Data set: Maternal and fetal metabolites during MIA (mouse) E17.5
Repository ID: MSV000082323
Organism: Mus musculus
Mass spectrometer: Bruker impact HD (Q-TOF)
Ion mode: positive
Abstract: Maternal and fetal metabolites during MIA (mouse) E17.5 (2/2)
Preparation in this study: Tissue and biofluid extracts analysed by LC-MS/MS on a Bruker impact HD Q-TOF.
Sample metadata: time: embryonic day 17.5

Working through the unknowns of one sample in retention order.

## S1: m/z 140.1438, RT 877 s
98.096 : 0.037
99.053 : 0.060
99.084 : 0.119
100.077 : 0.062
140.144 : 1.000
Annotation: Likely formula C9H17N ([M+H]+, ion C9H18N+).

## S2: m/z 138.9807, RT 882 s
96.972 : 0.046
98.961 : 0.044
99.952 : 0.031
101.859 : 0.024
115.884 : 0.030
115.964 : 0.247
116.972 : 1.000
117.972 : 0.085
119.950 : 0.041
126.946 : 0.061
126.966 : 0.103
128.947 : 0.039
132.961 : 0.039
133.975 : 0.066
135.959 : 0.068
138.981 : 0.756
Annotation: Likely inorganic or metal-containing ion. Estimated probability 0.80.

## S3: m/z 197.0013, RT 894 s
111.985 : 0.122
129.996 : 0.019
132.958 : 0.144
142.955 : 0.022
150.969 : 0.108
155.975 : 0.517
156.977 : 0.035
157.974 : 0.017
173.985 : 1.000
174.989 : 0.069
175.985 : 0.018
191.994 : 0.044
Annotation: Likely inorganic or metal-containing ion. Estimated probability 0.80.

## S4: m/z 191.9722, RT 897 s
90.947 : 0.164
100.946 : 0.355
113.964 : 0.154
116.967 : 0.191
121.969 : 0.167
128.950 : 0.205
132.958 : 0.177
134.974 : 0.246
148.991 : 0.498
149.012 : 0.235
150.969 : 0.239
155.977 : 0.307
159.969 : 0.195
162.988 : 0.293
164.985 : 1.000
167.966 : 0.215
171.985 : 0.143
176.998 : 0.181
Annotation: Unassigned.

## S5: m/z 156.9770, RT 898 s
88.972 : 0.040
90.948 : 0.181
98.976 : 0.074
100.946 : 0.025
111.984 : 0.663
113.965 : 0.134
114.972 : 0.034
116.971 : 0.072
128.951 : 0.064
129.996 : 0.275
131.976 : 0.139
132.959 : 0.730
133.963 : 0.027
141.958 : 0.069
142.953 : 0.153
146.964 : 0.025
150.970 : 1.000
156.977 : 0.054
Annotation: Likely inorganic or metal-containing ion. Estimated probability 0.80.

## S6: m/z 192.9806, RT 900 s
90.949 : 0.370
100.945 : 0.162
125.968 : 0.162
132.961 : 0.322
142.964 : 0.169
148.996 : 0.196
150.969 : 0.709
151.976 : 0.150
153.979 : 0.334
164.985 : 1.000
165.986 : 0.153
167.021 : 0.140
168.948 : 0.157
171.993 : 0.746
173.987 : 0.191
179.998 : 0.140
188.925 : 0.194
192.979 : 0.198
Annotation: Neutral losses: CO to 164.985, C2H2O to 150.969.

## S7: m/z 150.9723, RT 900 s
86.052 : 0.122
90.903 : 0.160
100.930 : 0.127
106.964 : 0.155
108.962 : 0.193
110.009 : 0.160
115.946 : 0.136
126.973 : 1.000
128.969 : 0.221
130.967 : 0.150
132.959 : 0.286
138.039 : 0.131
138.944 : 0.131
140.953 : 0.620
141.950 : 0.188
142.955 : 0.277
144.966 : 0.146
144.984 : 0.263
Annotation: Neutral losses: HF to 130.967, C2H2O to 108.962.
